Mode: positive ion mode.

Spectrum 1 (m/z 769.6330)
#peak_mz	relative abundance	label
184.0255	0.025
465.4421	0.117
467.4752	0.022
487.4346	1.000	C29H59O5+
489.4496	0.089	C29H61O5+
493.5504	0.025
513.4360	0.076
515.4723	0.240
541.5297	0.053	C36H70NaO+
543.5095	0.021
569.5355	0.053
575.5284	0.061
597.5420	0.490	C44H69+
603.5999	0.091
625.5835	0.670
628.6438	0.062
709.6510	0.023
710.5641	0.140
What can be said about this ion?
Ion C47H86NaO6+, likely [M+Na]+ of C47H86O6; structure open. Likely class: Glycerolipids. A better scan would help confirm this. (p = 0.80). Retention 66.9 min.

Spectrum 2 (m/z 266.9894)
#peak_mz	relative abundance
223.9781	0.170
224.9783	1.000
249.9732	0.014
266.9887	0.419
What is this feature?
Likely inorganic or metal-containing ion. (p = 0.80). Retention 67.6 min.

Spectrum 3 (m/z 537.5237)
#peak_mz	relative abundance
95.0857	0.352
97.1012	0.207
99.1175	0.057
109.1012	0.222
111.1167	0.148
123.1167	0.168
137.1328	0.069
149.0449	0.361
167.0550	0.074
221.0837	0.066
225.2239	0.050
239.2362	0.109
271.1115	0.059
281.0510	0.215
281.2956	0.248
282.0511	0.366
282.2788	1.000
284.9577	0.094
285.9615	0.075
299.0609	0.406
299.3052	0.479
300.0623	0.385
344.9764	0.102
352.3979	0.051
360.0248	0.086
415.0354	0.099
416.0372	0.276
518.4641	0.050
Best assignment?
Fragments with one fitting formula: 137.1328 C10H17+, 123.1167 C9H15+, 111.1167 C8H15+, 109.1012 C8H13+, 99.1175 C7H15+, 97.1012 C7H13+, 95.0857 C7H11+. No formula scored well. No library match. Retention 67.5 min.

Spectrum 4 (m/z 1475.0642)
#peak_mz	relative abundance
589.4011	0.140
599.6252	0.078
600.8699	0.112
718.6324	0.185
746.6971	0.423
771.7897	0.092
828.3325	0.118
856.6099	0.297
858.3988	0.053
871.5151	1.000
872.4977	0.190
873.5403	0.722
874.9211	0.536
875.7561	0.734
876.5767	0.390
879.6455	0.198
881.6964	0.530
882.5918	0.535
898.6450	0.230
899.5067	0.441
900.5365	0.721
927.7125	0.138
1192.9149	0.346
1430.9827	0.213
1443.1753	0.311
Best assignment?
Tentative composition C81H154NO17P2+. This ion alone may not settle the call. Some main peaks are unassigned, so the spectrum may be mixed. Retention 67.1 min.

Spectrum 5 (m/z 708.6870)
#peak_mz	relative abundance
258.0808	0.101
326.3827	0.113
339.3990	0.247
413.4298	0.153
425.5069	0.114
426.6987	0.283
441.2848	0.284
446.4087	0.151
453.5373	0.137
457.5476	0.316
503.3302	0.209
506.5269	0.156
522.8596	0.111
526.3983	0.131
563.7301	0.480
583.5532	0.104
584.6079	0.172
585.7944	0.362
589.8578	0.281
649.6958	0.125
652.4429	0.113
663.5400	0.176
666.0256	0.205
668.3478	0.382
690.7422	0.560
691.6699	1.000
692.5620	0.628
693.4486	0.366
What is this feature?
Tentative composition C45H90NO4+. Some main peaks are unassigned, so the spectrum may be mixed. Retention 67.5 min.

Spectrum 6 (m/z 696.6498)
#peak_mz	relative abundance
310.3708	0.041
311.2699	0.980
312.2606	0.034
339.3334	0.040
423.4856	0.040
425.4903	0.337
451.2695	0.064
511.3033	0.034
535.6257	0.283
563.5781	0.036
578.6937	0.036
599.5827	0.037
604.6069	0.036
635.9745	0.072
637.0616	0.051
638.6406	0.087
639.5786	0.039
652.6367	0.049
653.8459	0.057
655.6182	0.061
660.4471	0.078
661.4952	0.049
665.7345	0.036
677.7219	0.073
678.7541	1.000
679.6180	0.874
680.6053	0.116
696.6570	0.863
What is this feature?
Likely inorganic or metal-containing ion. (p = 0.65). Retention 67.5 min.

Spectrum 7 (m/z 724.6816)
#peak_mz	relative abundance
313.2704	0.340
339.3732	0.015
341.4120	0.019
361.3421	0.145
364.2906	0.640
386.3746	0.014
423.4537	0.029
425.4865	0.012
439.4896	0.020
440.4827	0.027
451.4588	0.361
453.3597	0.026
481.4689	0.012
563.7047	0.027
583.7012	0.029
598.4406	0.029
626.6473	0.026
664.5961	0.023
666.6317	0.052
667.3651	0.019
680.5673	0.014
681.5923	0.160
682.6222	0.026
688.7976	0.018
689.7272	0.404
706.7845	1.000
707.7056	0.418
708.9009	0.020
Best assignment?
Tentative composition C45H90NO5+. Some main peaks are unassigned, so the spectrum may be mixed. Retention 67.2 min.

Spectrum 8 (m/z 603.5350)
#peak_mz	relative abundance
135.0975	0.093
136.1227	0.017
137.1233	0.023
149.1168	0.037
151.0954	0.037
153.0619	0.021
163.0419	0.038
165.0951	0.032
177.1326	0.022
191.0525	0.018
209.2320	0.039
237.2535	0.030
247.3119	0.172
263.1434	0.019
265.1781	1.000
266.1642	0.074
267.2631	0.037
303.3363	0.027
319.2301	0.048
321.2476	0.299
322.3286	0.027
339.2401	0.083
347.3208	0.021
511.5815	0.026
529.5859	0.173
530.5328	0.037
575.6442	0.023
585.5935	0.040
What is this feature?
Tentative composition C39H71O4+. Retention 67.2 min.

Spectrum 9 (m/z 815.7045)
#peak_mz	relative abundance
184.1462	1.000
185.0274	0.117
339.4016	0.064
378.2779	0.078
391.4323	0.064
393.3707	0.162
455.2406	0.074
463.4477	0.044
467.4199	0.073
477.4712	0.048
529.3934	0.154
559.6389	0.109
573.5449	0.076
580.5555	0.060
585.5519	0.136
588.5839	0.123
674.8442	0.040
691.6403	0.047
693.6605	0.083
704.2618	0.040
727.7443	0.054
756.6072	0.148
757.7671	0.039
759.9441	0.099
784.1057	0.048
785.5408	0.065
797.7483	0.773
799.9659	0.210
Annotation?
Tentative composition C47H96N2O6P+. A better scan would help confirm this. Retention 67.3 min.

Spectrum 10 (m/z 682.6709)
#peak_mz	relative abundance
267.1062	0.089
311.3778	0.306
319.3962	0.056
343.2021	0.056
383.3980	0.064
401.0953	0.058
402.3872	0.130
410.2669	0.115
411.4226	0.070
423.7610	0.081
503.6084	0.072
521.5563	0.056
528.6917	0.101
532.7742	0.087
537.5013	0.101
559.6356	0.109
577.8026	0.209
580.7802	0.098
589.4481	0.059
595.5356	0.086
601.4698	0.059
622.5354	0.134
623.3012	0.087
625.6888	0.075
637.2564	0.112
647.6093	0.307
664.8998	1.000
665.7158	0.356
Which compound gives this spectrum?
Tentative composition C43H88NO4+. A better scan would help confirm this. Retention 67.3 min.

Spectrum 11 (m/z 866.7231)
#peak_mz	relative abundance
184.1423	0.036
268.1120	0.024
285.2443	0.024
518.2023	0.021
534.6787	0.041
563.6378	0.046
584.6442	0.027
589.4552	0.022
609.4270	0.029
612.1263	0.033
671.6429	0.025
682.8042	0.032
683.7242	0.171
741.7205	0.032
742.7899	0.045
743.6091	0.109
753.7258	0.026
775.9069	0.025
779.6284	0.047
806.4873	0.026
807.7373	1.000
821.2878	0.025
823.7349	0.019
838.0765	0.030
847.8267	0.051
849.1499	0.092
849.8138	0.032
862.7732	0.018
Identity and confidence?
Tentative composition C55H96NO6+. Retention 67.6 min.

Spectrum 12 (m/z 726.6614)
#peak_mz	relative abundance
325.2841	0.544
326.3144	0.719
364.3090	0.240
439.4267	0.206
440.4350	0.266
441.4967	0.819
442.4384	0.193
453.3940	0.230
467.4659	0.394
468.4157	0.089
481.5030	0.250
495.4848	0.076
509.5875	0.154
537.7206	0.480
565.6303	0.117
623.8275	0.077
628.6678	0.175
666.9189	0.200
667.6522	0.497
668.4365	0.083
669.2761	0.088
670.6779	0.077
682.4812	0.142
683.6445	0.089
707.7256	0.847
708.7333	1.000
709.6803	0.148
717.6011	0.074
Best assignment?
Tentative composition C44H88NO6+. Retention 67.0 min.

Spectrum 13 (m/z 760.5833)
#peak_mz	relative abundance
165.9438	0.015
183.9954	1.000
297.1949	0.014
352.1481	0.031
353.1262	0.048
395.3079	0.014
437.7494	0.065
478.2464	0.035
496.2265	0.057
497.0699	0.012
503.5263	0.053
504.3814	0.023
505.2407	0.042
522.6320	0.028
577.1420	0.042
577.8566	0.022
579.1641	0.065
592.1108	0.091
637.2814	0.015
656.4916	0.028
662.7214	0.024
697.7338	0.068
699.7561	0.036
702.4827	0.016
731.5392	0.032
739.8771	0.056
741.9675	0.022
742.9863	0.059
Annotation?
A weak lead: PC 34:1, C42H82NO8P, [M+H]+. (p = 0.58). Retention 66.9 min.

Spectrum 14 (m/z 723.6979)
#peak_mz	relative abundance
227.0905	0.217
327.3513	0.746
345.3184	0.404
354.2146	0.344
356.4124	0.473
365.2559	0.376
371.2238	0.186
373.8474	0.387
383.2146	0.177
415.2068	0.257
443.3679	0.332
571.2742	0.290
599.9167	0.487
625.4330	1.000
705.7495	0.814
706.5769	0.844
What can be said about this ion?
Tentative composition C45H91N2O4+. This ion alone may not settle the call. Retention 67.4 min.

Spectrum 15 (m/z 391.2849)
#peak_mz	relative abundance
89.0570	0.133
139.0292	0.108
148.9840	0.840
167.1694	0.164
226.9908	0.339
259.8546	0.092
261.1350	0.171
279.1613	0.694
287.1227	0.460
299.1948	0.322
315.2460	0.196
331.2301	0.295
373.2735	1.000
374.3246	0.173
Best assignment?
Tentative composition C24H39O4+. Retention 67.1 min.

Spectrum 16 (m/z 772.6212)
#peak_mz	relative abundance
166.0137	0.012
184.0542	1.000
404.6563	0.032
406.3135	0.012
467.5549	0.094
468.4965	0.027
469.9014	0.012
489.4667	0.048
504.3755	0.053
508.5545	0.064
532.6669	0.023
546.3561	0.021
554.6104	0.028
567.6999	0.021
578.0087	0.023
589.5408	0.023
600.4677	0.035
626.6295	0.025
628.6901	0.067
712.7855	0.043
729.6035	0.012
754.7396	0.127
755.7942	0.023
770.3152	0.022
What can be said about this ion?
Tentative composition C44H87NO7P+. Some main peaks are unassigned, so the spectrum may be mixed. Retention 66.8 min.

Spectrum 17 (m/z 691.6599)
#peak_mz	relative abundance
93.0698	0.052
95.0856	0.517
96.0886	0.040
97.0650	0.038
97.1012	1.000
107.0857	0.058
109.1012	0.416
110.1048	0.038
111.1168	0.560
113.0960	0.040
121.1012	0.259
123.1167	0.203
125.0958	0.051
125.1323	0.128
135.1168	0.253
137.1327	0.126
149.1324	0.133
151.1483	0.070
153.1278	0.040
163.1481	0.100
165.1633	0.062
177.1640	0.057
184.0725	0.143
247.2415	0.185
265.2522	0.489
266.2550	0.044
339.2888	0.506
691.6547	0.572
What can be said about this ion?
Tentative formulas, best first: C45H87O4+, score 0.88. The first would be C45H86O4 as [M+H]+. Assuming C45H87O4+: peaks explained: 339.2888 C21H39O3+, 265.2522 C18H33O+, 247.2415 C18H31+, 177.1640 C13H21+, 165.1633 C12H21+, 163.1481 C12H19+, 151.1483 C11H19+, 149.1324 C11H17+, 137.1327 C10H17+, 135.1168 C10H15+, 125.1323 C9H17+, 125.0958 C8H13O+, 123.1167 C9H15+, 121.1012 C9H13+, 113.0960 C7H13O+, 111.1168 C8H15+, 109.1012 C8H13+, 107.0857 C8H11+, 97.1012 C7H13+, 95.0856 C7H11+, 93.0698 C7H9+. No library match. Retention 67.4 min.

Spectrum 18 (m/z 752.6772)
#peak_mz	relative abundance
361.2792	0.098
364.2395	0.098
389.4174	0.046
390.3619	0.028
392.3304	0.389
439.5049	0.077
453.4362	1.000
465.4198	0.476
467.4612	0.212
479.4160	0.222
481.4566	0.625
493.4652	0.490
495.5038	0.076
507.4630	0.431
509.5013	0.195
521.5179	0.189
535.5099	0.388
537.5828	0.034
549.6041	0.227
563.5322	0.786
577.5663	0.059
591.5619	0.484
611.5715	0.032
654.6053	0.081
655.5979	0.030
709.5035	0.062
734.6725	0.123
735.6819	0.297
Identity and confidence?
Ion formula C46H90NO6+; adduct and structure open. A better scan would help confirm this. Retention 67.2 min.

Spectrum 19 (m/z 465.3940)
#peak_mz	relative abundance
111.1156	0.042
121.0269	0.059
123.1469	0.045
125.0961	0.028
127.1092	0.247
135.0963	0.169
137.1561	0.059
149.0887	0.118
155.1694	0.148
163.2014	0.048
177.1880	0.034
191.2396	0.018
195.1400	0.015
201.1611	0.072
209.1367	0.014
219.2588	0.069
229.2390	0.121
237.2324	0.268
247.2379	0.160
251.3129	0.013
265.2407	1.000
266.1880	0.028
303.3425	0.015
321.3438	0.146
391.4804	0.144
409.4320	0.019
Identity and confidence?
Ion formula C29H53O4+; adduct and structure open. A better scan would help confirm this. Retention 66.8 min.

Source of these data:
Species: Homo sapiens
Instrument: LTQ Orbitrap Velos
Extract: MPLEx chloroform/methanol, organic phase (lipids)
Strain: Calu-3
Time: 12 h
Method: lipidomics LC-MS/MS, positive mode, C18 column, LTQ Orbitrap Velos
Material: cultured lung cells, lipid extract
Treatment: mock infection
Data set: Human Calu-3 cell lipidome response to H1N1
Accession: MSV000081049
